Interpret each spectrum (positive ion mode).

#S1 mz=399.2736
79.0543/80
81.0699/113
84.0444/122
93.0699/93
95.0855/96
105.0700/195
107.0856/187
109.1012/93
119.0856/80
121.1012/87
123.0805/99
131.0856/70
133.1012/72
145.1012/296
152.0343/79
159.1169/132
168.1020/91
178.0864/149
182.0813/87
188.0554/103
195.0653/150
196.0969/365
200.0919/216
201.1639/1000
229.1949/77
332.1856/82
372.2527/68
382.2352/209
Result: Low-mass fragments fit 159.1169 C12H15+, 145.1012 C11H13+, 133.1012 C10H13+, 131.0856 C10H11+, 123.0805 C8H11O+, 121.1012 C9H13+, 119.0856 C9H11+, 109.1012 C8H13+, 107.0856 C8H11+, 105.0700 C8H9+, 95.0855 C7H11+, 93.0699 C7H9+, 84.0444 C4H6NO+, 81.0699 C6H9+, 79.0543 C6H7+. Retention time: 8.1 min.

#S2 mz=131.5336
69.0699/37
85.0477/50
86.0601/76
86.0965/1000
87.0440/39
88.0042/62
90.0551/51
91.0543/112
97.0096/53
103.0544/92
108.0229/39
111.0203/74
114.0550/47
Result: Not annotated. Retention time: 8.1 min.

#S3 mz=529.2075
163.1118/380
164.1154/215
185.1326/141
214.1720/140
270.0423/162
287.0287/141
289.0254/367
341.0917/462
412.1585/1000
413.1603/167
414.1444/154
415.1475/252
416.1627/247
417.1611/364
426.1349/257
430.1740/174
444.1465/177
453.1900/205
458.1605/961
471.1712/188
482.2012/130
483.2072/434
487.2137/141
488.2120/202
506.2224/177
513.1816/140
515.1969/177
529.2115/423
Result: Low-mass fragments fit 163.1118 C11H15O+. Retention time: 8.1 min.

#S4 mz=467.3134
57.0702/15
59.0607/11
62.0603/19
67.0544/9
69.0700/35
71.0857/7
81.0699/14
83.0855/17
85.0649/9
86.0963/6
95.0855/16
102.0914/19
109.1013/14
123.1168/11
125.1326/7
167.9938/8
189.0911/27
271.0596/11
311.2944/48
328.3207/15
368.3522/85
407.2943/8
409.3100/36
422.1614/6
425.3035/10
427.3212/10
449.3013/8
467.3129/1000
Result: Ion C28H44NaO4+, likely [M+Na]+ of C28H44O4; structure open. Another ion of the same compound would help confirm this. Retention time: 8.1 min.
Annotated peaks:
57.0702 C4H9+
67.0544 C5H7+
69.0700 C5H9+
71.0857 C5H11+
81.0699 C6H9+
83.0855 C6H11+
85.0649 C5H9O+
95.0855 C7H11+
109.1013 C8H13+
123.1168 C9H15+
125.1326 C9H17+
189.0911 C12H13O2+
311.2944 C20H39O2+
407.2943 C28H39O2+ (loss of H5NaO2)
409.3100 C28H41O2+ (loss of H3NaO2)
425.3035 C26H42NaO3+ (loss of C2H2O)
427.3212 C28H43O3+ (loss of HNaO)
449.3013 C28H42NaO3+ (loss of H2O)
467.3129 precursor

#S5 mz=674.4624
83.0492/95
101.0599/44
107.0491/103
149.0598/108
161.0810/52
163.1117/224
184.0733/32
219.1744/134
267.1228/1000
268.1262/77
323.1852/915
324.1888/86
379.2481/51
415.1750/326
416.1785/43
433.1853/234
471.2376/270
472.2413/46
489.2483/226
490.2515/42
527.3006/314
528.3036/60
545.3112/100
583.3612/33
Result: [M+NH4]+ of C39H60O8, probably CC(C)(C)c1cc(CCC(=O)OCC(CO)(CO)COC(=O)CCc2cc(C(C)(C)C)c(O)c(C(C)(C)C)c2)cc(C(C)(C)C)c1O. Class: Benzene and substituted derivatives. Retention time: 8.1 min.
Possible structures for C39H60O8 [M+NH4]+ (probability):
0.76 CC(C)(C)c1cc(CCC(=O)OCC(CO)(CO)COC(=O)CCc2cc(C(C)(C)C)c(O)c(C(C)(C)C)c2)cc(C(C)(C)C)c1O
0.24 other
Annotated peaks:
83.0492 C5H7O+
101.0599 C5H9O2+
107.0491 C7H7O+ hydroxybenzyl
149.0598 C9H9O2+
161.0810 C7H13O4+
163.1117 C11H15O+
219.1744 C15H23O+
267.1228 C14H19O5+
323.1852 C18H27O5+
379.2481 C22H35O5+
433.1853 C23H29O8+
489.2483 C27H37O8+
545.3112 C31H45O8+

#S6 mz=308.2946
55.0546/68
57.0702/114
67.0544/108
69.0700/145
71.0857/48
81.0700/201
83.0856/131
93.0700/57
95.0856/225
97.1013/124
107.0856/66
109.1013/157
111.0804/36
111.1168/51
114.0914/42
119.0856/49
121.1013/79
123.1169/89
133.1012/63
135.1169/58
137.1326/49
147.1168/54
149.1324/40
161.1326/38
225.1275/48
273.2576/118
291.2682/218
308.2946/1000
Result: Tentatively the lipid FA 20:2 amide (C20H37NO, [M+H]+). Retention time: 8.1 min.
Annotated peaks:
55.0546 C4H7+
57.0702 C4H9+
67.0544 C5H7+
69.0700 C5H9+
71.0857 C5H11+
81.0700 C6H9+
83.0856 C6H11+
93.0700 C7H9+
95.0856 C7H11+
97.1013 C7H13+
107.0856 C8H11+
109.1013 C8H13+
111.0804 C7H11O+
111.1168 C8H15+
114.0914 C6H12NO+
119.0856 C9H11+
121.1013 C9H13+
123.1169 C9H15+
133.1012 C10H13+
135.1169 C10H15+
137.1326 C10H17+
147.1168 C11H15+
149.1324 C11H17+
161.1326 C12H17+
273.2576 C20H33+ (loss of H2O + NH3)
291.2682 C20H35O+ (loss of NH3)
308.2946 precursor

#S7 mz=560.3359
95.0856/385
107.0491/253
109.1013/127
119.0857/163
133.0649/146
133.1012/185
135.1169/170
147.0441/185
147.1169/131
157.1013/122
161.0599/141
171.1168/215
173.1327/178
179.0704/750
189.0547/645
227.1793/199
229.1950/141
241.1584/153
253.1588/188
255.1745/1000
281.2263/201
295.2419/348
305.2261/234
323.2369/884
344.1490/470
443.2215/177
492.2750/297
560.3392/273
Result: Best ion formula, uncertain: C35H46NO5+. A better scan would help confirm this. Retention time: 8.1 min.
Annotated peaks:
95.0856 C7H11+
107.0491 C7H7O+
109.1013 C8H13+
119.0857 C9H11+
133.0649 C9H9O+
133.1012 C10H13+
135.1169 C10H15+
147.0441 C9H7O2+
147.1169 C11H15+
157.1013 C12H13+
161.0599 C10H9O2+
171.1168 C13H15+
173.1327 C13H17+
179.0704 C10H11O3+
189.0547 C11H9O3+
227.1793 C17H23+
229.1950 C17H25+
241.1584 C17H21O+
253.1588 C18H21O+
255.1745 C18H23O+
281.2263 C21H29+
295.2419 C22H31+
305.2261 C23H29+
323.2369 C23H31O+
344.1490 C19H22NO5+
443.2215 C29H31O4+
492.2750 C30H38NO5+ (loss of C5H8)
560.3392 precursor

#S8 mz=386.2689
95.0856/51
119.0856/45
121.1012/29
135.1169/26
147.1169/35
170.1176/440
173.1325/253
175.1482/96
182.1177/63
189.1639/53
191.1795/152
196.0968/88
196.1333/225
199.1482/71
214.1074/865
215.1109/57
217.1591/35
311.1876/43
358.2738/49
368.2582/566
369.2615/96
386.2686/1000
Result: Ion C24H36NO3+, likely [M+H]+ of C24H35NO3; structure open. Retention time: 8.1 min.
Annotated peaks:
95.0856 C7H11+
119.0856 C9H11+
147.1169 C11H15+
170.1176 C9H16NO2+
173.1325 C13H17+
175.1482 C13H19+
182.1177 C10H16NO2+
189.1639 C14H21+
191.1795 C14H23+
196.0968 C10H14NO3+
196.1333 C11H18NO2+
199.1482 C15H19+
217.1591 C15H21O+
358.2738 C23H36NO2+ (loss of CO)
368.2582 C24H34NO2+ (loss of H2O)
386.2686 precursor

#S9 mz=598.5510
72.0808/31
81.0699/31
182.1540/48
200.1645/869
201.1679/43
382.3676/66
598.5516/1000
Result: Best ion formula, uncertain: C35H72N3O4+. Retention time: 8.2 min.
Annotated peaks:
182.1540 C11H20NO+
200.1645 C11H22NO2+
382.3676 C24H48NO2+
598.5516 precursor

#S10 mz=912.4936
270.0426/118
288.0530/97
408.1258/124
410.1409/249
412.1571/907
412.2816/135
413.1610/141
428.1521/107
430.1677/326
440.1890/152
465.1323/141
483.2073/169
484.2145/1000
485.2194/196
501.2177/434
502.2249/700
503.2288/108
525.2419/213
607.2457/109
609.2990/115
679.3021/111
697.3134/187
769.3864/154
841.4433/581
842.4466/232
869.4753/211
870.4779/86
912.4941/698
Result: Unknown. Retention time: 8.2 min.

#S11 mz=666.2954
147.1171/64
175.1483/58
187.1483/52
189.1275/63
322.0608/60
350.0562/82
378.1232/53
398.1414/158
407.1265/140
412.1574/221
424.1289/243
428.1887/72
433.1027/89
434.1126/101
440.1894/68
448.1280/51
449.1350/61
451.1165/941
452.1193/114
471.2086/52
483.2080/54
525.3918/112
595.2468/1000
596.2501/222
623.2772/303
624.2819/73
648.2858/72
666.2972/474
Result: Low-mass fragments fit 147.1171 C11H15+. Retention time: 8.2 min.

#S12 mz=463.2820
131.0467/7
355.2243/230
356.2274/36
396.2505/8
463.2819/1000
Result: Ion C28H40NaO4+, likely [M+Na]+ of C28H40O4; structure open. Retention time: 8.2 min.
Possible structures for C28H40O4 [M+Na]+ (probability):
0.48 Jiangxienone, CC(C)C(C)C=CC(C)C1CCC2C(=CC(=O)OC3(C)CCC=CC3=O)C(=O)CCC21C
0.52 other
Annotated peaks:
355.2243 C21H32NaO3+
463.2819 precursor

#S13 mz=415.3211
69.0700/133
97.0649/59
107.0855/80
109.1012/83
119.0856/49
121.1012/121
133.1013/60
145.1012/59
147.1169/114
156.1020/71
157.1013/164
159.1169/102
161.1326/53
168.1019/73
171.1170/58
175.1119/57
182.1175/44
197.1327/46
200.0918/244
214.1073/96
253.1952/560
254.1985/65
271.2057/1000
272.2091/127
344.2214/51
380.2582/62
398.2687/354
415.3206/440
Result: [M+H]+ of C27H42O3; best candidate, uncertain: diosgenin, CC1CCC2(OC1)OC1CC3C4CC=C5CC(O)CCC5(C)C4CCC3(C)C1C2C. Retention time: 8.2 min.
Possible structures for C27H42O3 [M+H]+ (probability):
0.53 diosgenin, CC1CCC2(OC1)OC1CC3C4CC=C5CC(O)CCC5(C)C4CCC3(C)C1C2C
0.05 CC1CCC2(OC1)OC1CC3C4CC(O)C5CC=CCC5(C)C4CCC3(C)C1C2C
0.04 Pseudodiosgenin, CC1=C(CCC(C)CO)OC2CC3C4CC=C5CC(O)CCC5(C)C4CCC3(C)C12
0.38 other
Annotated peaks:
69.0700 C5H9+
97.0649 C6H9O+
107.0855 C8H11+
109.1012 C8H13+
119.0856 C9H11+
121.1012 C9H13+
133.1013 C10H13+
145.1012 C11H13+
147.1169 C11H15+
157.1013 C12H13+
159.1169 C12H15+
161.1326 C12H17+
171.1170 C13H15+
175.1119 C12H15O+
197.1327 C15H17+
253.1952 C19H25+
271.2057 C19H27O+
415.3206 precursor

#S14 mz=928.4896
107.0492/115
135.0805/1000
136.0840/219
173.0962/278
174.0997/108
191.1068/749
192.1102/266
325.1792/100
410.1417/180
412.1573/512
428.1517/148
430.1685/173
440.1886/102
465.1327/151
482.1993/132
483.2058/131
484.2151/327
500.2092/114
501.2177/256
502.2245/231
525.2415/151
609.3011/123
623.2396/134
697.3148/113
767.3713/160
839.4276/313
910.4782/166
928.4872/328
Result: Best ion formula, uncertain: C57H68NO10+. What was isolated is the M+2 isotope of that ion. Retention time: 8.2 min.

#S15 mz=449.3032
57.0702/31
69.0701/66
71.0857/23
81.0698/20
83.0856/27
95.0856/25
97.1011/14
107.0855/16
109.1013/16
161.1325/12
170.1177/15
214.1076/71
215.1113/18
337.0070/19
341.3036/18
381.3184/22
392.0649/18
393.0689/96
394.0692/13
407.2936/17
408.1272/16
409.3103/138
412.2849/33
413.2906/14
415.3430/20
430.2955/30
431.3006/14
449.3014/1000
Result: Best ion formula, uncertain: C28H42NaO3+. Retention time: 8.2 min.
Annotated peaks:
57.0702 C4H9+
69.0701 C5H9+
71.0857 C5H11+
81.0698 C6H9+
83.0856 C6H11+
95.0856 C7H11+
97.1011 C7H13+
107.0855 C8H11+
109.1013 C8H13+
161.1325 C12H17+
409.3103 C28H41O2+ (loss of HNaO)
449.3014 precursor

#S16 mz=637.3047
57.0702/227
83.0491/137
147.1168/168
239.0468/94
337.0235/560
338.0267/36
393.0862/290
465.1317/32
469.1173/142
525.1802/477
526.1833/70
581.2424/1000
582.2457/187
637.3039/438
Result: Best ion formula, uncertain: C33H51O8P2+. Retention time: 8.3 min.
Possible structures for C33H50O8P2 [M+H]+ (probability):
0.47 CC(C)(C)c1ccc(OP2(=O)OCC3(CO2)COP(=O)(Oc2ccc(C(C)(C)C)cc2C(C)(C)C)OC3)c(C(C)(C)C)c1
0.53 other
Annotated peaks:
57.0702 C4H9+
83.0491 C5H7O+
147.1168 C11H15+
239.0468 C11H12O4P+
337.0235 C11H15O8P2+
393.0862 C15H23O8P2+
469.1173 C21H27O8P2+
525.1802 C25H35O8P2+
581.2424 C29H43O8P2+ (loss of C4H8)
637.3039 precursor

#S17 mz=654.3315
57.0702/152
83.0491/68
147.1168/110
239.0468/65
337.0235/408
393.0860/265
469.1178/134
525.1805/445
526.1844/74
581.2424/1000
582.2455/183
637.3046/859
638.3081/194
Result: [M+NH4]+ of C33H50O8P2; best candidate, uncertain: CC(C)(C)c1ccc(OP2(=O)OCC3(CO2)COP(=O)(Oc2ccc(C(C)(C)C)cc2C(C)(C)C)OC3)c(C(C)(C)C)c1. Class: Organic phosphoric acids and derivatives. Retention time: 8.3 min.
Possible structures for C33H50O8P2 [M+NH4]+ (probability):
0.65 CC(C)(C)c1ccc(OP2(=O)OCC3(CO2)COP(=O)(Oc2ccc(C(C)(C)C)cc2C(C)(C)C)OC3)c(C(C)(C)C)c1
0.35 other
Annotated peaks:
57.0702 C4H9+
83.0491 C5H7O+
147.1168 C11H15+
239.0468 C11H12O4P+
337.0235 C11H15O8P2+
393.0860 C15H23O8P2+
469.1178 C21H27O8P2+
525.1805 C25H35O8P2+
581.2424 C29H43O8P2+ (loss of C4H11N)
637.3046 C33H51O8P2+ (loss of NH3)

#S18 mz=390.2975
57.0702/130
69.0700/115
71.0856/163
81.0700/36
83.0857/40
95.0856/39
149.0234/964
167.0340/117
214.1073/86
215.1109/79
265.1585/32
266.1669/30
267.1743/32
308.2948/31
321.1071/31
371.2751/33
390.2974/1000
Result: Low-mass fragments fit 71.0856 C5H11+, 69.0700 C5H9+, 57.0702 C4H9+. Retention time: 8.3 min.

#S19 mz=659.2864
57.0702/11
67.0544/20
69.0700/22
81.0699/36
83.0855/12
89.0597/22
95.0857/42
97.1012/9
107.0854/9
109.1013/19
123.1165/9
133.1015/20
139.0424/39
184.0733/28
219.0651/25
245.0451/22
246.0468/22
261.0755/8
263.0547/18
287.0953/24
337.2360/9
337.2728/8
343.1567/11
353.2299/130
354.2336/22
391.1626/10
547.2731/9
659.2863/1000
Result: [M+Na]+ of C33H50O8P2; best candidate, uncertain: CC(C)(C)c1ccc(OP2(=O)OCC3(CO2)COP(=O)(Oc2ccc(C(C)(C)C)cc2C(C)(C)C)OC3)c(C(C)(C)C)c1. Another ion of the same compound would help confirm this. Retention time: 8.3 min.
Annotated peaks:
57.0702 C4H9+
67.0544 C5H7+
69.0700 C5H9+
81.0699 C6H9+
83.0855 C6H11+
95.0857 C7H11+
97.1012 C7H13+
107.0854 C8H11+
109.1013 C8H13+
123.1165 C9H15+
133.1015 C10H13+
184.0733 C9H12O4+•
219.0651 C12H11O4+
245.0451 C13H9O5+
261.0755 C14H13O5+
337.2360 C18H34NaO4+
337.2728 C21H37O3+
343.1567 C15H30NaO3P2+
353.2299 C18H34NaO5+
659.2863 precursor

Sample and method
Sample origin: Alternaria
Instrument: Q Exactive
Run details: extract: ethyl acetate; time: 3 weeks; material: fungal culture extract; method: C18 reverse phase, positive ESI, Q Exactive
Study: Chemical and Genetic Fungal Diversity
